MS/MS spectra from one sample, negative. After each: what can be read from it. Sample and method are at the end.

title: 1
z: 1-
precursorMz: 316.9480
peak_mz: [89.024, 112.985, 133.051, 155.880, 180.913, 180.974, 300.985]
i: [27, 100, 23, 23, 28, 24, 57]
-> Reads as inorganic or metal-containing ion. The spectrum may be mixed. Eluted at 175 s. Energy setting: 40.

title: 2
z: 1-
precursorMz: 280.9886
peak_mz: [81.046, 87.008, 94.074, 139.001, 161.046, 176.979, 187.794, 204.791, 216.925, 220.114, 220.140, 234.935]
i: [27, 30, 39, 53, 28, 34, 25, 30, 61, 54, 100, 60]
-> Reads as inorganic or metal-containing ion. This scan alone may not settle the call. The spectrum may be mixed. Eluted at 175 s. Energy setting: 40.

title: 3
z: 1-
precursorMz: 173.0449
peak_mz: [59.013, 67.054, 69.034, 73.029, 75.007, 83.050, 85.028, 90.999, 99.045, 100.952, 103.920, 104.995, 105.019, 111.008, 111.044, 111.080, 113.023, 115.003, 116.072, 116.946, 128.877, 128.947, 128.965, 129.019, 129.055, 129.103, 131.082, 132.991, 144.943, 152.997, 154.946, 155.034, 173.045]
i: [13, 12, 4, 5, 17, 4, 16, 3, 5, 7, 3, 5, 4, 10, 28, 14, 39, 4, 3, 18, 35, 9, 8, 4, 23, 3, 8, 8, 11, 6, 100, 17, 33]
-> Ion formula probably C7H9O5-. The spectrum may be mixed. Eluted at 175 s. Energy setting: 40.

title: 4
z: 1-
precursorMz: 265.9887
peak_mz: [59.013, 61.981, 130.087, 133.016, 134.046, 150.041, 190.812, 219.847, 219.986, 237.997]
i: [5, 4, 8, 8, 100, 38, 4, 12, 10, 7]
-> Unknown. The spectrum may be mixed. Eluted at 175 s. Energy setting: 40.

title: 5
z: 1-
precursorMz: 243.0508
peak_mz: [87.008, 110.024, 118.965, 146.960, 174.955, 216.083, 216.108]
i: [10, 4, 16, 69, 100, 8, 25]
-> Reads as inorganic or metal-containing ion. The spectrum may be mixed. Eluted at 175 s. Energy setting: 40.

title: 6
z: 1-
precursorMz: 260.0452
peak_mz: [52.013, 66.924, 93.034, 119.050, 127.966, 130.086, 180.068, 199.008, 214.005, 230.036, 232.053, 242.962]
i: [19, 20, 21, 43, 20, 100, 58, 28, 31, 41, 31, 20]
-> Unassigned. The spectrum may be mixed. Eluted at 176 s. Energy setting: 40.

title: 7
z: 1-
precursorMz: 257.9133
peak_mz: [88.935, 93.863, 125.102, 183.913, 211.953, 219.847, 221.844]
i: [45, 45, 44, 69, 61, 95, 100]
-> Reads as inorganic or metal-containing ion. The spectrum may be mixed. Eluted at 176 s. Energy setting: 40.

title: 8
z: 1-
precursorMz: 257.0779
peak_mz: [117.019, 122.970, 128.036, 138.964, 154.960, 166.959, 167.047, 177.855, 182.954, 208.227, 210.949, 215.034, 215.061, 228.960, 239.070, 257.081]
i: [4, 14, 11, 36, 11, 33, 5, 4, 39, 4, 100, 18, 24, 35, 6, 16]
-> Reads as inorganic or metal-containing ion. The spectrum may be mixed. Eluted at 176 s. Energy setting: 40.

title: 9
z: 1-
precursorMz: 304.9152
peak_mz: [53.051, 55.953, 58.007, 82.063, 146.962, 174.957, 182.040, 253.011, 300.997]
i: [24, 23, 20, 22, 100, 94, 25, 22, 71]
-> Reads as inorganic or metal-containing ion. This scan alone may not settle the call. The spectrum may be mixed. Eluted at 177 s. Energy setting: 40.

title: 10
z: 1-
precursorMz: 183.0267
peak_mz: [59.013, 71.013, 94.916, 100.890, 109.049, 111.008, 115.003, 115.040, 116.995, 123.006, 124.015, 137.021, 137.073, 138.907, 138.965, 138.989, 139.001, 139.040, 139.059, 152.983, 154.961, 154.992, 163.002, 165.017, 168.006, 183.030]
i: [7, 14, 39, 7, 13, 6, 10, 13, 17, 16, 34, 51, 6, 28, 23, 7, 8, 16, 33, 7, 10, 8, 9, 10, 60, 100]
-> Losses from the precursor: CH2O2 to 137.021. The spectrum may be mixed. Eluted at 177 s. Energy setting: 40.

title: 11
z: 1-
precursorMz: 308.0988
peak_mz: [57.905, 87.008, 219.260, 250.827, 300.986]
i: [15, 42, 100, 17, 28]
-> Ion formula probably C11H18NO9-. Some main peaks are unassigned, so the spectrum may be mixed. Eluted at 178 s. Energy setting: 40.

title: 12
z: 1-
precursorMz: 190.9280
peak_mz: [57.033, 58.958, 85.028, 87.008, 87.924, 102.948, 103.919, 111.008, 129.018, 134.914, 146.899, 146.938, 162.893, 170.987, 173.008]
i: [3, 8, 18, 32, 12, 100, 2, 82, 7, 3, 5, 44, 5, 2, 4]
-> Reads as inorganic or metal-containing ion. The spectrum may be mixed. Eluted at 178 s. Energy setting: 40.

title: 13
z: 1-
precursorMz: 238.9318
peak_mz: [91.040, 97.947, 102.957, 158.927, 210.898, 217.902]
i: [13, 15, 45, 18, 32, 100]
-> Reads as inorganic or metal-containing ion. The spectrum may be mixed. Eluted at 178 s. Energy setting: 40.

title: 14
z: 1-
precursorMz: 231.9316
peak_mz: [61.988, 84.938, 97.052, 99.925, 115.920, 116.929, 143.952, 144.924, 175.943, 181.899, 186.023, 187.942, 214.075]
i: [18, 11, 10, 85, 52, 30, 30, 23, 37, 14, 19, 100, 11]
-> Reads as inorganic or metal-containing ion. Eluted at 178 s. Energy setting: 40.

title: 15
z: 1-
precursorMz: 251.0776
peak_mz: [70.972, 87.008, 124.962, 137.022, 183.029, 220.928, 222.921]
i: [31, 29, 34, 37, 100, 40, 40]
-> Ion formula probably C9H15O8-. This scan alone may not settle the call. The spectrum may be mixed. Eluted at 178 s. Energy setting: 40.

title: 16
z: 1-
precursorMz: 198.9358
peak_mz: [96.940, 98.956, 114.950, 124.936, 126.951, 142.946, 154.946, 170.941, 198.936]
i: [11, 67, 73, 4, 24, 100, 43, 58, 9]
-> Reads as inorganic or metal-containing ion. Eluted at 179 s. Energy setting: 40.

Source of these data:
Organism or sample type: Triticum aestivum
Instrument: Thermo Q Exactive HF-X Orbitrap
Study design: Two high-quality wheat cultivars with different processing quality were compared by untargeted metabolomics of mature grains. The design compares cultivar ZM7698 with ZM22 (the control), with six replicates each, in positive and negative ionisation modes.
Strain: Zhoumai 22
Material: grain
Extract: 80% methanol
Method: negative polarity, C18
Sample metadata: sample source: wheat grains
Project: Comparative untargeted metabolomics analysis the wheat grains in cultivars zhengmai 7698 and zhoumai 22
